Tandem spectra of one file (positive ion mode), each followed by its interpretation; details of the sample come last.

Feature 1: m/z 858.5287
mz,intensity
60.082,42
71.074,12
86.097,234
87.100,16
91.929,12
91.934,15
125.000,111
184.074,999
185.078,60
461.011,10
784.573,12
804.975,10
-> Best ion formula, uncertain: C46H78NNaO10P+. Another ion of the same compound would help confirm this. Elutes at 12.1 min.
Assigned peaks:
  m/z 60.082 C3H10N+
  m/z 86.097 C5H12N+

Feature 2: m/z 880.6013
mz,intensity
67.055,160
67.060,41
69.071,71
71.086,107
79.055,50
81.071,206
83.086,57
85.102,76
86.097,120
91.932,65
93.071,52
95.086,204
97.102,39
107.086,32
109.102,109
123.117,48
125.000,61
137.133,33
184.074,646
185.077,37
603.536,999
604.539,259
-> Best ion formula, uncertain: C49H87NO10P+. This scan alone may not settle the call. Elutes at 12.3 min.
Assigned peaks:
  m/z 67.055 C5H7+
  m/z 69.071 C5H9+
  m/z 71.086 C5H11+
  m/z 79.055 C6H7+
  m/z 81.071 C6H9+
  m/z 83.086 C6H11+
  m/z 85.102 C6H13+
  m/z 86.097 C5H12N+
  m/z 93.071 C7H9+
  m/z 95.086 C7H11+
  m/z 109.102 C8H13+
  m/z 123.117 C9H15+
  m/z 125.000 C2H6O4P+
  m/z 603.536 C39H71O4+

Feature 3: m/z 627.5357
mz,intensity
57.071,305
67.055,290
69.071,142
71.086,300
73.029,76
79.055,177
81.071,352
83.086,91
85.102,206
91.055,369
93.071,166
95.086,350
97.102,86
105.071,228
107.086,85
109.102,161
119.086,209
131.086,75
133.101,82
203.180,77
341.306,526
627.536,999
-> Best ion formula, uncertain: C41H71O4+. Elutes at 12.2 min.
Assigned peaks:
  m/z 57.071 C4H9+
  m/z 67.055 C5H7+
  m/z 69.071 C5H9+
  m/z 71.086 C5H11+
  m/z 73.029 C3H5O2+
  m/z 79.055 C6H7+
  m/z 81.071 C6H9+
  m/z 83.086 C6H11+
  m/z 85.102 C6H13+
  m/z 91.055 C7H7+
  m/z 93.071 C7H9+
  m/z 95.086 C7H11+
  m/z 97.102 C7H13+
  m/z 105.071 C8H9+
  m/z 107.086 C8H11+
  m/z 109.102 C8H13+
  m/z 119.086 C9H11+
  m/z 131.086 C10H11+
  m/z 133.101 C10H13+
  m/z 203.180 C15H23+
  m/z 341.306 C21H41O3+
  m/z 627.536 C41H71O4+ (precursor)

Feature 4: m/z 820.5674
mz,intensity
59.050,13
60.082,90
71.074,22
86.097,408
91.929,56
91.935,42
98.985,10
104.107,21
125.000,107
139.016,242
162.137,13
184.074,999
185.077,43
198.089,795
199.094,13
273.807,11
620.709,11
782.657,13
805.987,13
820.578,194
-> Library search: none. Formula: undetermined. Small ions: 86.097 C5H12N+, 60.082 C3H10N+. Elutes at 12.3 min.

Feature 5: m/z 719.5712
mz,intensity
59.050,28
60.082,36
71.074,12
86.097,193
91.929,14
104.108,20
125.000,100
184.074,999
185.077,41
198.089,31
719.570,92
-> Likely formula C39H79N2O7P ([M+H]+, ion C39H80N2O7P+). Elutes at 12.1 min.
Assigned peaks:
  m/z 86.097 C5H12N+
  m/z 125.000 C2H6O4P+
  m/z 719.570 C39H80N2O7P+ (precursor)

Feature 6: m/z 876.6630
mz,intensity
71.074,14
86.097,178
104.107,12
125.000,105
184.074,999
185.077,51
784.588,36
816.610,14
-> Likely the lipid PC 40:1;O2 (C48H94NO10P, [M+H]+). Elutes at 12.3 min.
Assigned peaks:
  m/z 86.097 C5H12N+
  m/z 125.000 C2H6O4P+

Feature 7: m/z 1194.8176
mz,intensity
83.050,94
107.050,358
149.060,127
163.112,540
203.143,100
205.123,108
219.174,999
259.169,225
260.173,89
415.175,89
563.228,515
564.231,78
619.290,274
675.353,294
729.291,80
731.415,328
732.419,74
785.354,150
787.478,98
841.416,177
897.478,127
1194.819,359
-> [M+NH4]+ of C73H108O12, probably Antioxidant 1010, CC(C)(C)c1cc(CCC(=O)OCC(COC(=O)CCc2cc(C(C)(C)C)c(O)c(C(C)(C)C)c2)(COC(=O)CCc2cc(C(C)(C)C)c(O)c(C(C)(C)C)c2)COC(=O)CCc2cc(C(C)(C)C)c(O)c(C(C)(C)C)c2)cc(C(C)(C)C)c1O. Elutes at 12.4 min.
Ranked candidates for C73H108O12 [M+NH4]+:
  Antioxidant 1010, CC(C)(C)c1cc(CCC(=O)OCC(COC(=O)CCc2cc(C(C)(C)C)c(O)c(C(C)(C)C)c2)(COC(=O)CCc2cc(C(C)(C)C)c(O)c(C(C)(C)C)c2)COC(=O)CCc2cc(C(C)(C)C)c(O)c(C(C)(C)C)c2)cc(C(C)(C)C)c1O (83%)
  none of these (17%)
Assigned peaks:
  m/z 83.050 C5H7O+
  m/z 107.050 C7H7O+ hydroxybenzyl
  m/z 149.060 C9H9O2+
  m/z 163.112 C11H15O+
  m/z 203.143 C14H19O+
  m/z 205.123 C13H17O2+
  m/z 219.174 C15H23O+
  m/z 259.169 C17H23O2+
  m/z 415.175 C23H27O7+
  m/z 675.353 C40H51O9+
  m/z 729.291 C41H45O12+
  m/z 731.415 C44H59O9+
  m/z 785.354 C45H53O12+
  m/z 787.478 C48H67O9+
  m/z 841.416 C49H61O12+
  m/z 897.478 C53H69O12+
  m/z 1194.819 C73H112NO12+ (precursor)

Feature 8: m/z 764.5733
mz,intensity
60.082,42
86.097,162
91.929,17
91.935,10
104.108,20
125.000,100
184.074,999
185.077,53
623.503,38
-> A weak lead: PC 33:0;O, C41H82NO9P, [M+H]+. Elutes at 12.3 min.
Assigned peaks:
  m/z 60.082 C3H10N+
  m/z 86.097 C5H12N+
  m/z 125.000 C2H6O4P+

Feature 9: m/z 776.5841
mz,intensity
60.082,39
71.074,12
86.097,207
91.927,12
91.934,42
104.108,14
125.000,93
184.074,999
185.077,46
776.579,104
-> Likely formula C42H82NO9P ([M+H]+, ion C42H83NO9P+). Class: Glycerophospholipids. Elutes at 12.4 min.
Assigned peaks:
  m/z 86.097 C5H12N+
  m/z 125.000 C2H6O4P+
  m/z 776.579 C42H83NO9P+ (precursor)

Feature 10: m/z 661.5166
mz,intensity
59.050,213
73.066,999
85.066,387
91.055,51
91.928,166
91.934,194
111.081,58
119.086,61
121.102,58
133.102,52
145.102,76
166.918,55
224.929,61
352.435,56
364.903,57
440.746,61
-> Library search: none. Ranked ion formulas (unconfirmed): C37H74O7P+, score 0.60. The first would be C37H73O7P as [M+H]+. If C37H74O7P+: main product ions: 145.102 C11H13+, 133.102 C10H13+, 121.102 C9H13+, 119.086 C9H11+, 111.081 C7H11O+, 91.055 C7H7+, 85.066 C5H9O+, 73.066 C4H9O+, 59.050 C3H7O+. Elutes at 12.0 min.

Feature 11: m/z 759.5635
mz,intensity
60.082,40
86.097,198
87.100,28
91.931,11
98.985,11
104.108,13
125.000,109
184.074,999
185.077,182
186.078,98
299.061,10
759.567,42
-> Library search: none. Ranked ion formulas (unconfirmed): C41H80N2O8P+, score 0.15. Small ions: 86.097 C5H12N+. Elutes at 12.2 min.

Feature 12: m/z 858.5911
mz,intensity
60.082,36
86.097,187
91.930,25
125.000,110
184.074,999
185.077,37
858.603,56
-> Best ion formula, uncertain: C46H85NO11P+. Class: Glycerophospholipids. Elutes at 12.3 min.
Assigned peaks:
  m/z 86.097 C5H12N+
  m/z 125.000 C2H6O4P+

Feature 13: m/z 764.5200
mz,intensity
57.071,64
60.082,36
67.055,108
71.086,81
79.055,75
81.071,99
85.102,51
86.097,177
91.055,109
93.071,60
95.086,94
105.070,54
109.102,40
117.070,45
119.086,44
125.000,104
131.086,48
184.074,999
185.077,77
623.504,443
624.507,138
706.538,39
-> Best ion formula, uncertain: C43H75NO8P+. Class: Glycerophospholipids. Elutes at 12.3 min.
Assigned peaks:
  m/z 57.071 C4H9+
  m/z 67.055 C5H7+
  m/z 71.086 C5H11+
  m/z 79.055 C6H7+
  m/z 81.071 C6H9+
  m/z 85.102 C6H13+
  m/z 86.097 C5H12N+
  m/z 91.055 C7H7+
  m/z 93.071 C7H9+
  m/z 95.086 C7H11+
  m/z 105.070 C8H9+
  m/z 109.102 C8H13+
  m/z 117.070 C9H9+
  m/z 119.086 C9H11+
  m/z 125.000 C2H6O4P+
  m/z 131.086 C10H11+

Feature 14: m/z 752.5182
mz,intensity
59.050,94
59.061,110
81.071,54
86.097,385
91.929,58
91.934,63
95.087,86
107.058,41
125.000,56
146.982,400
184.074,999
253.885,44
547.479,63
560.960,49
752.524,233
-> Best ion formula, uncertain: C40H76NNaO8P+. Class: Glycerophospholipids. Elutes at 12.1 min.
Assigned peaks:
  m/z 59.050 C3H7O+
  m/z 81.071 C6H9+
  m/z 86.097 C5H12N+
  m/z 95.087 C7H11+
  m/z 146.982 C2H5NaO4P+
  m/z 752.524 C40H76NNaO8P+ (precursor)

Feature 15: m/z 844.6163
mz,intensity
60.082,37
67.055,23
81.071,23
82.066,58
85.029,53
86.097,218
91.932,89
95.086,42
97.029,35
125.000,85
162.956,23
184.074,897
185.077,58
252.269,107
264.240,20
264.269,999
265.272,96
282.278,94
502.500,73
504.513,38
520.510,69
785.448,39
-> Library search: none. Formula: undetermined. Small ions: 86.097 C5H12N+, 85.029 C4H5O2+, 82.066 C5H8N+. Elutes at 12.3 min.

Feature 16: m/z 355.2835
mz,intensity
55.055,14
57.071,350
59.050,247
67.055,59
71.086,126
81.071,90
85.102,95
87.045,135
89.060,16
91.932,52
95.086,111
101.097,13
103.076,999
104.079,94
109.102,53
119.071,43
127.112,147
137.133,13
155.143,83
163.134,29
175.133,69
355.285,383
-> Best ion formula, uncertain: C21H39O4+. This scan alone may not settle the call. Elutes at 12.4 min.
Assigned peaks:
  m/z 57.071 C4H9+
  m/z 59.050 C3H7O+
  m/z 67.055 C5H7+
  m/z 71.086 C5H11+
  m/z 81.071 C6H9+
  m/z 85.102 C6H13+
  m/z 87.045 C4H7O2+
  m/z 95.086 C7H11+
  m/z 103.076 C5H11O2+
  m/z 109.102 C8H13+
  m/z 119.071 C5H11O3+
  m/z 127.112 C8H15O+
  m/z 155.143 C10H19O+
  m/z 175.133 C9H19O3+ (C12H20O lost)
  m/z 355.285 C21H39O4+ (precursor)

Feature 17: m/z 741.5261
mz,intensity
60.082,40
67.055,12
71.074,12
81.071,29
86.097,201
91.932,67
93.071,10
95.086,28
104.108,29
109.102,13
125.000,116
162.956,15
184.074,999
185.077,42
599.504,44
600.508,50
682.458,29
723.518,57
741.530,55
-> Best ion formula, uncertain: C41H75NO8P+. The selected precursor is its M+1 isotope peak. Elutes at 12.3 min.

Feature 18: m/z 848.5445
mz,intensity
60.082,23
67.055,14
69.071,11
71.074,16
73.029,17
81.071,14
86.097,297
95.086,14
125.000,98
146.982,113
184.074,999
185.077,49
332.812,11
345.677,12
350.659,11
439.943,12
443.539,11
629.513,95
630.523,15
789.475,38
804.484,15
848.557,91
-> Best ion formula, uncertain: C45H80NNaO10P+. Another ion of the same compound would help confirm this. Elutes at 12.3 min.
Assigned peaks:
  m/z 86.097 C5H12N+
  m/z 146.982 C2H5NaO4P+

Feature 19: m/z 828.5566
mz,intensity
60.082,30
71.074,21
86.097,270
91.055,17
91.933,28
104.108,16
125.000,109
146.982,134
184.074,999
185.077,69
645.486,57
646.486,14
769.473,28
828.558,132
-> Likely the lipid PC 40:9 (C48H78NO8P, [M+H]+). Elutes at 12.2 min.
Assigned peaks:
  m/z 86.097 C5H12N+
  m/z 125.000 C2H6O4P+
  m/z 828.558 C48H79NO8P+ (precursor)

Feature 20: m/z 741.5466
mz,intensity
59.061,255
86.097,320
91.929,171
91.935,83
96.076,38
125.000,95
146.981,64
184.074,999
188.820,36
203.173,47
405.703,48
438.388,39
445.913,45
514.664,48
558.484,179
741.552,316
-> Best ion formula, uncertain: C39H79N2NaO7P+. Another ion of the same compound would help confirm this. Elutes at 12.0 min.
Assigned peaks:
  m/z 59.061 C2H7N2+
  m/z 86.097 C5H12N+
  m/z 741.552 C39H79N2NaO7P+ (precursor)

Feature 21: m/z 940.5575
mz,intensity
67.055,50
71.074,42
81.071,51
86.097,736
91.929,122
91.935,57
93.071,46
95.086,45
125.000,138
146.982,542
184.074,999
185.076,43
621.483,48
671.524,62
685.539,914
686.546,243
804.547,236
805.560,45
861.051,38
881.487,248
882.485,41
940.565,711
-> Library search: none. Formula: undetermined. Precursor loses C3H9N to 881.487. Small ions: 86.097 C5H12N+, 81.071 C6H9+. Elutes at 12.1 min.

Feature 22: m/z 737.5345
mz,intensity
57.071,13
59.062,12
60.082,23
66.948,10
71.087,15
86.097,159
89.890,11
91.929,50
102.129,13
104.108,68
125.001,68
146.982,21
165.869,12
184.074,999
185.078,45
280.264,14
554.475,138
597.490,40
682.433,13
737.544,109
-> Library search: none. Formula: undetermined. Small ions: 104.108 C5H14NO+, 86.097 C5H12N+. Elutes at 12.1 min.

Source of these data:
Organism or sample type: Homo sapiens
MS platform: Q-Exactive
Preparation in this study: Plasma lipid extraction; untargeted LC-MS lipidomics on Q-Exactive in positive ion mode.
Method: positive mode LC-MS, Q-Exactive
Clinical group: early-stage lung cancer
Material: plasma
Data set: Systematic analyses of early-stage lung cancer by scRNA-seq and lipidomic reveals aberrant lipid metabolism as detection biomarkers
